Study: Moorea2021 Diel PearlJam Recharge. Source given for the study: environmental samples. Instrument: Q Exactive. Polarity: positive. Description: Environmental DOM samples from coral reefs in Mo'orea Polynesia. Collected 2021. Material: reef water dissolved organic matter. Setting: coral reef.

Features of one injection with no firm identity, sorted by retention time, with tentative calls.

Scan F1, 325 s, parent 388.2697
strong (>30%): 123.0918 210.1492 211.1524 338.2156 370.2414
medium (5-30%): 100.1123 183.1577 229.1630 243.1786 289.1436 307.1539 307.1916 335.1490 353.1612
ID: Best ion formula, uncertain: C20H38NO6+. This scan alone may not settle the call. Much of the strong signal is not assigned to this ion.

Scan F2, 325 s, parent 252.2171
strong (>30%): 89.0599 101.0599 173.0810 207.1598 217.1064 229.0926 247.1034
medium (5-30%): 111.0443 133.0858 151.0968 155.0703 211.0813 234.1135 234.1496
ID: Ion C12H30NO4+, likely [M+NH4]+ of C12H26O4; structure open. Much of the strong signal is not assigned to this ion.

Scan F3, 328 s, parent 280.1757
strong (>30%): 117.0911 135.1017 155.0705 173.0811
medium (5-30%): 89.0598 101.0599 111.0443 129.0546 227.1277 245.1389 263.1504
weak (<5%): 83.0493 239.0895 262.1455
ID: Ion C12H26NO6+, likely [M+NH4]+ of C12H22O6; structure open. (p = 0.99).
Peak assignments: 245.1389 C12H21O5+; 227.1277 C12H19O4+; 135.1017 C6H15O3+; 129.0546 C6H9O3+; 117.0911 C6H13O2+; 111.0443 C6H7O2+; 101.0599 C5H9O2+; 89.0598 C4H9O2+

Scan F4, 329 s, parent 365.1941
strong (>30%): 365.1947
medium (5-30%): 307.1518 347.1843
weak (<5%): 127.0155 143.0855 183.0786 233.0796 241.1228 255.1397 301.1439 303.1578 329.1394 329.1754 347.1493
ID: Ion C18H30NaO6+, likely [M+Na]+ of C18H30O6; structure open. This scan alone may not settle the call. (p = 0.87).
Peak assignments: 365.1947 C18H30NaO6+ precursor; 347.1843 C18H28NaO5+; 307.1518 C15H24NaO5+; 303.1578 C16H24NaO4+; 241.1228 C16H17O2+; 233.0796 C11H14NaO4+; 143.0855 C11H11+

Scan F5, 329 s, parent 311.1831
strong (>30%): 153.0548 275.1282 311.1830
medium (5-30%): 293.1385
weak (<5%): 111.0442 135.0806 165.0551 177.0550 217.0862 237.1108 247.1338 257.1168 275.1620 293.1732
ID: Ion formula C15H28NaO5+; adduct and structure open. Another ion of the same compound would help confirm this.

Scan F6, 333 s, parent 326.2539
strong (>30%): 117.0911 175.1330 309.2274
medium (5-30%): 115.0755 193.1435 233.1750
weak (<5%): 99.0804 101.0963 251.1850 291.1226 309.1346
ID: Tentatively PPG (5), CC(O)COC(C)COC(C)COC(C)COC(C)CO or a related isomer (C15H32O6, [M+NH4]+). (p = 0.57).
Ranked candidates for C15H32O6 [M+NH4]+: PPG (5), CC(O)COC(C)COC(C)COC(C)COC(C)CO: 0.33; OCCCOCCCOCCCOCCCOCCCO: 0.22; CC(O)COCC(C)OCC(C)OCC(C)OCC(C)O (in silico): 0.06; CC(O)COC(C)COCC(C)OCC(C)OCC(C)O: 0.04; CC(O)COCC(C)OC(C)COCC(C)OC(C)CO: 0.03; not listed: 0.32
Peak assignments: 309.2274 C15H33O6+; 233.1750 C12H25O4+; 193.1435 C9H21O4+; 175.1330 C9H19O3+; 117.0911 C6H13O2+; 115.0755 C6H11O2+

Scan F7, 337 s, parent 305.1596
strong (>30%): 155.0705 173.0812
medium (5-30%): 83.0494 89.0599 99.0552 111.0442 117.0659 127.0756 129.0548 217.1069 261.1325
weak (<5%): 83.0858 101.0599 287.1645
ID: Ion C14H25O7+, likely [M+H]+ of C14H24O7; structure open. (p = 0.85).
Ranked candidates: 1,4,7,10,13-pentaoxacyclononadecane-14,19-dione, O=C1CCCCC(=O)OCCOCCOCCOCCO1 as [M+H]+: 0.32; bis[2-(2-hydroxyethoxy)ethyl] hexanedioate, O=C(CCCCC(=O)OCCOCCO)OCCOCCO as [M+H-H2O]+: 0.08; not listed: 0.60
Peak assignments: 261.1325 C12H21O6+; 217.1069 C10H17O5+; 173.0812 C8H13O4+; 155.0705 C8H11O3+; 129.0548 C6H9O3+; 127.0756 C7H11O2+; 111.0442 C6H7O2+; 89.0599 C4H9O2+; 83.0494 C5H7O+

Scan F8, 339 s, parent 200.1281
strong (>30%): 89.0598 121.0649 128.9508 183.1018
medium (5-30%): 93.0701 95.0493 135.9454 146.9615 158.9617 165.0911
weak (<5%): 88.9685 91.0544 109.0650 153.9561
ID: Tentatively 2-(2-phenoxyethoxy)ethanol, OCCOCCOc1ccccc1 (C10H14O3, [M+NH4]+). (p = 0.65).
Ranked candidates for C10H14O3 [M+NH4]+: 2-(2-phenoxyethoxy)ethanol, OCCOCCOc1ccccc1: 0.65; not listed: 0.35
Peak assignments: 183.1018 C10H15O3+; 165.0911 C10H13O2+; 121.0649 C8H9O+; 109.0650 C7H9O+; 95.0493 C6H7O+; 93.0701 C7H9+; 89.0598 C4H9O2+

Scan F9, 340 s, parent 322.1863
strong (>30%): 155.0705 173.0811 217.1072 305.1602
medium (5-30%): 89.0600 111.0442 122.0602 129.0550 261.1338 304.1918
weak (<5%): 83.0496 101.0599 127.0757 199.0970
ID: Tentatively 1,4,7,10,13-pentaoxacyclononadecane-14,19-dione, O=C1CCCCC(=O)OCCOCCOCCOCCO1 (C14H24O7, [M+NH4]+). (p = 0.53).
Ranked candidates for C14H24O7 [M+NH4]+: 1,4,7,10,13-pentaoxacyclononadecane-14,19-dione, O=C1CCCCC(=O)OCCOCCOCCOCCO1: 0.53; not listed: 0.47
Peak assignments: 305.1602 C14H25O7+; 261.1338 C12H21O6+; 217.1072 C10H17O5+; 173.0811 C8H13O4+; 155.0705 C8H11O3+; 129.0550 C6H9O3+; 111.0442 C6H7O2+; 89.0600 C4H9O2+; 83.0496 C5H7O+

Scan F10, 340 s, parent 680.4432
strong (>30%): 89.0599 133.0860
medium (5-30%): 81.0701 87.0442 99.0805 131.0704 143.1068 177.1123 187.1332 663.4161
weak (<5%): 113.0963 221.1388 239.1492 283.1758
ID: Tentatively OCCOCCOCCOCCOCCOCCOCCCCOCCOCCOCCOCCOCCOCCOCCO or a related isomer (C30H62O15, [M+NH4]+). (p = 0.52).
Ranked candidates for C30H62O15 [M+NH4]+: CCOCCOCCOCCOCCOCCOCCOCCOCCOCCOCCOCCOCCOCCOCCO: 0.30; OCCOCCOCCOCCOCCOCCOCCCCOCCOCCOCCOCCOCCOCCOCCO: 0.17; not listed: 0.53
Peak assignments: 663.4161 C30H63O15+; 283.1758 C12H27O7+; 187.1332 C10H19O3+; 177.1123 C8H17O4+; 143.1068 C8H15O2+; 133.0860 C6H13O3+; 131.0704 C6H11O3+; 99.0805 C6H11O+; 89.0599 C4H9O2+; 87.0442 C4H7O2+; 81.0701 C6H9+

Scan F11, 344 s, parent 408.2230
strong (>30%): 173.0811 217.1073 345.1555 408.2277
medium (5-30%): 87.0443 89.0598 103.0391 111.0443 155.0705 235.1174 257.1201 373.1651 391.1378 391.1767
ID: Ion C18H34NO9+, likely [M+NH4]+ of C18H30O9; structure open. (p = 0.77).
Peak assignments: 408.2277 C18H34NO9+ precursor; 345.1555 C16H25O8+; 235.1174 C10H19O6+; 217.1073 C10H17O5+; 173.0811 C8H13O4+; 155.0705 C8H11O3+; 111.0443 C6H7O2+; 103.0391 C4H7O3+; 89.0598 C4H9O2+; 87.0443 C4H7O2+

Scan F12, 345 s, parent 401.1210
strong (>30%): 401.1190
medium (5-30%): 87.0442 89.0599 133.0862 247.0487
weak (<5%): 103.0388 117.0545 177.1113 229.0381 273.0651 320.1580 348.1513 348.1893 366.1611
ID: [M+K]+ of C16H26O9, probably O=C(O)CCCCC(=O)OCCOCCOC(=O)CCCCC(=O)O. Another ion of the same compound would help confirm this. (p = 0.72).
Peak assignments: 401.1190 C16H26KO9+ precursor; 133.0862 C6H13O3+; 117.0545 C5H9O3+; 103.0388 C4H7O3+; 89.0599 C4H9O2+ from *CCCC(=O)O; 87.0442 C4H7O2+ from *CCCC(=O)O

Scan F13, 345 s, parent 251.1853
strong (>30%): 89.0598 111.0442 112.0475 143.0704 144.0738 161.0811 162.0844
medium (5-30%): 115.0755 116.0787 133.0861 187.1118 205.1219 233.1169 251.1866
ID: Ion C12H27O5+, likely [M+H]+ of C12H26O5; structure open. Much of the strong signal is not assigned to this ion.

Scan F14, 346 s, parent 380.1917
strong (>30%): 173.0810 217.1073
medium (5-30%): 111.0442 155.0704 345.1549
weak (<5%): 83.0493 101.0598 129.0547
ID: [M+NH4]+ of C16H26O9, probably O=C(O)CCCCC(=O)OCCOCCOC(=O)CCCCC(=O)O. Class: Carboxylic acids and derivatives. (p = 0.79).
Ranked candidates for C16H26O9 [M+NH4]+: O=C(O)CCCCC(=O)OCCOCCOC(=O)CCCCC(=O)O: 0.79; not listed: 0.21
Peak assignments: 345.1549 C16H25O8+; 217.1073 C10H17O5+ from *CCOCCOC(=O)CCCCC(=O)O; 173.0810 C8H13O4+ from *CCOC(=O)CCCCC(=O)O; 155.0704 C8H11O3+; 111.0442 C6H7O2+

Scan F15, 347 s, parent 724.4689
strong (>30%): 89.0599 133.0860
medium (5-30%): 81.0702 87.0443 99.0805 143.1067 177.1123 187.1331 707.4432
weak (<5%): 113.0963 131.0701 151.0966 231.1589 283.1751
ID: Ion C32H70NO16+, likely [M+NH4]+ of C32H66O16; structure open. (p = 0.80).
Peak assignments: 707.4432 C32H67O16+; 187.1331 C10H19O3+; 177.1123 C8H17O4+; 143.1067 C8H15O2+; 133.0860 C6H13O3+; 131.0701 C6H11O3+; 99.0805 C6H11O+; 89.0599 C4H9O2+; 87.0443 C4H7O2+; 81.0702 C6H9+

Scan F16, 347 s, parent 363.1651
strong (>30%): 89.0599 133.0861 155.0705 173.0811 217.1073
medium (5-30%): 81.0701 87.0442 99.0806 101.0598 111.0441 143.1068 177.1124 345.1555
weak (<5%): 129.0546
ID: Tentatively O=C(O)CCCCC(=O)OCCOCCOC(=O)CCCCC(=O)O (C16H26O9, [M+H]+). (p = 0.57).
Ranked candidates for C16H26O9 [M+H]+: O=C(O)CCCCC(=O)OCCOCCOC(=O)CCCCC(=O)O: 0.57; not listed: 0.43
Peak assignments: 345.1555 C16H25O8+; 217.1073 C10H17O5+; 177.1124 C8H17O4+; 173.0811 C8H13O4+; 155.0705 C8H11O3+; 143.1068 C8H15O2+; 133.0861 C6H13O3+; 129.0546 C6H9O3+; 111.0441 C6H7O2+; 101.0598 C5H9O2+; 99.0806 C6H11O+; 89.0599 C4H9O2+; 87.0442 C4H7O2+; 81.0701 C6H9+

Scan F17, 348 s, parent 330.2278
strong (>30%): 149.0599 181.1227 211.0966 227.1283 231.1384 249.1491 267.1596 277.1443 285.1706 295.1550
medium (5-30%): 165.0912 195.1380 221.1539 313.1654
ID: Ranked ion formulas (unconfirmed): C17H32NO5+ (68% of fragment height). Neutral losses: C2H7N to 285.1706.

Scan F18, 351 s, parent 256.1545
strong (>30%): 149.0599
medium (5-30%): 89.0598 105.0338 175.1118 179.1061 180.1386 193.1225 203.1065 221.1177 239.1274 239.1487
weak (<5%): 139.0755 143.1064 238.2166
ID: Ion C13H22NO4+, likely [M+NH4]+ of C13H18O4; structure open.

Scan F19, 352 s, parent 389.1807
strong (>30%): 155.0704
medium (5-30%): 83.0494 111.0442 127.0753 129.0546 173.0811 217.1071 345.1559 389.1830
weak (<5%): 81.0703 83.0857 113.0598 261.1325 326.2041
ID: Tentatively 1,4,7,14,17-pentaoxacyclotricosane-8,13,18,23-tetrone, O=C1CCCCC(=O)OCCOC(=O)CCCCC(=O)OCCOCCO1 (C18H28O9, [M+H]+). (p = 0.63).
Ranked candidates for C18H28O9 [M+H]+: 1,4,7,14,17-pentaoxacyclotricosane-8,13,18,23-tetrone, O=C1CCCCC(=O)OCCOC(=O)CCCCC(=O)OCCOCCO1: 0.63; not listed: 0.37
Peak assignments: 389.1830 C18H29O9+ precursor; 345.1559 C16H25O8+; 217.1071 C10H17O5+; 173.0811 C8H13O4+; 155.0704 C8H11O3+; 129.0546 C6H9O3+; 127.0753 C7H11O2+; 113.0598 C6H9O2+; 111.0442 C6H7O2+; 83.0494 C5H7O+

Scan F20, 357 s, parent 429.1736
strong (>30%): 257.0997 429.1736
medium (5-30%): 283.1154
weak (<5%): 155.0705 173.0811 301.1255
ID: Tentatively O=C(O)CCCCC(=O)OCCOCCOCCOC(=O)CCCCC(=O)O or a related isomer (C18H30O10, [M+Na]+). (p = 0.51).
Ranked candidates for C18H30O10 [M+Na]+: O=C(O)CCCCC(=O)OCCOCCOCCOC(=O)CCCCC(=O)O: 0.38; not listed: 0.62
Peak assignments: 429.1736 C18H30NaO10+ precursor; 283.1154 C12H20NaO6+; 257.0997 C10H18NaO6+; 173.0811 C8H13O4+; 155.0705 C8H11O3+

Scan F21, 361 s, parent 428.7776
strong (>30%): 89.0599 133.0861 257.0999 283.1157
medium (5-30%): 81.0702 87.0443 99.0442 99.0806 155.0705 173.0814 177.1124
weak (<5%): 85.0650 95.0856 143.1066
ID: By mass alone: 155.0705 C8H11O3+, 133.0861 C6H13O3+, 99.0806 C6H11O+, 99.0442 C5H7O2+, 89.0599 C4H9O2+, 87.0443 C4H7O2+, 81.0702 C6H9+. Possible markers: 133.0861 (polyethylene glycol unit), 89.0599 (polyethylene glycol unit).

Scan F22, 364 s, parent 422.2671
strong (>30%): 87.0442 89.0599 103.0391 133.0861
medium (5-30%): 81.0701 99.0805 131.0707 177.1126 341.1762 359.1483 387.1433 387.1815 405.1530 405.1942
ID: Ranked ion formulas (unconfirmed): C20H41NO6P+ (69% of fragment height). By mass alone: 133.0861 C6H13O3+, 131.0707 C6H11O3+, 103.0391 C4H7O3+, 99.0805 C6H11O+, 89.0599 C4H9O2+, 87.0442 C4H7O2+, 81.0701 C6H9+. Possible markers: 133.0861 (polyethylene glycol unit), 89.0599 (polyethylene glycol unit).

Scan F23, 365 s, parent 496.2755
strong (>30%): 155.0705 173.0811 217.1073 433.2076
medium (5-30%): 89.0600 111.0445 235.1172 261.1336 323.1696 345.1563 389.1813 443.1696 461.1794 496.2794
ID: Best ion formula, uncertain: C22H42NO11+. (p = 0.53).
Peak assignments: 496.2794 C22H42NO11+ precursor; 433.2076 C20H33O10+; 323.1696 C14H27O8+; 261.1336 C12H21O6+; 235.1172 C10H19O6+; 217.1073 C10H17O5+; 173.0811 C8H13O4+; 155.0705 C8H11O3+; 111.0445 C6H7O2+; 89.0600 C4H9O2+

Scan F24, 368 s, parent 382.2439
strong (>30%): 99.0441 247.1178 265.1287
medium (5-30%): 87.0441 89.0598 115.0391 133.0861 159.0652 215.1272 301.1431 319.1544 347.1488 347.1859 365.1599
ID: Ion C17H36NO8+, likely [M+NH4]+ of C17H32O8; structure open. (p = 0.97).
Peak assignments: 265.1287 C11H21O7+; 159.0652 C7H11O4+; 133.0861 C6H13O3+; 115.0391 C5H7O3+; 99.0441 C5H7O2+; 89.0598 C4H9O2+; 87.0441 C4H7O2+

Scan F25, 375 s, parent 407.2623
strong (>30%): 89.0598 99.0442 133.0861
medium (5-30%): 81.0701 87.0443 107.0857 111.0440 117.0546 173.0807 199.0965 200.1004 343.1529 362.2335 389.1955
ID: By mass alone: 133.0861 C6H13O3+, 117.0546 C5H9O3+, 111.0440 C6H7O2+, 107.0857 C8H11+, 99.0442 C5H7O2+, 89.0598 C4H9O2+, 87.0443 C4H7O2+, 81.0701 C6H9+. Possible markers: 133.0861 (polyethylene glycol unit), 89.0598 (polyethylene glycol unit).

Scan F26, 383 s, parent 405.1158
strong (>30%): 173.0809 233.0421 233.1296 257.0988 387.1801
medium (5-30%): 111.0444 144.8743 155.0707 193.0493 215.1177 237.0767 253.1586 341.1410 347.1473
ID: By mass alone: 155.0707 C8H11O3+, 111.0444 C6H7O2+.

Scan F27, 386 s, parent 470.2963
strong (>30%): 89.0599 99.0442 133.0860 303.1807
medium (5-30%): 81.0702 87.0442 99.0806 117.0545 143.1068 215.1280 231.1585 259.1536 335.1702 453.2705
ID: Ion C21H44NO10+, likely [M+NH4]+ of C21H40O10; structure open. (p = 0.90).
Peak assignments: 453.2705 C21H41O10+; 231.1585 C12H23O4+; 215.1280 C11H19O4+; 143.1068 C8H15O2+; 133.0860 C6H13O3+; 117.0545 C5H9O3+; 99.0806 C6H11O+; 99.0442 C5H7O2+; 89.0599 C4H9O2+; 87.0442 C4H7O2+; 81.0702 C6H9+

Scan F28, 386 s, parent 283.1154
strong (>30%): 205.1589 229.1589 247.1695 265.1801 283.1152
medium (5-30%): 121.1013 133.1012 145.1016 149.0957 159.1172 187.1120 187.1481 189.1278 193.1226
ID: Best ion formula, uncertain: C12H20NaO6+. Another ion of the same compound would help confirm this. Much of the strong signal is not assigned to this ion.

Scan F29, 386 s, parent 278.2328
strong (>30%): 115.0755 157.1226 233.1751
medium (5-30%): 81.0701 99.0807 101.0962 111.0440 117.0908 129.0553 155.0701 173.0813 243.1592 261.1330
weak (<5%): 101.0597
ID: Ion C14H32NO4+, likely [M+NH4]+ of C14H28O4; structure open. (p = 0.75).
Peak assignments: 233.1751 C12H25O4+; 129.0553 C6H9O3+; 117.0908 C6H13O2+; 115.0755 C6H11O2+; 111.0440 C6H7O2+; 101.0962 C6H13O+; 101.0597 C5H9O2+; 99.0807 C6H11O+; 81.0701 C6H9+
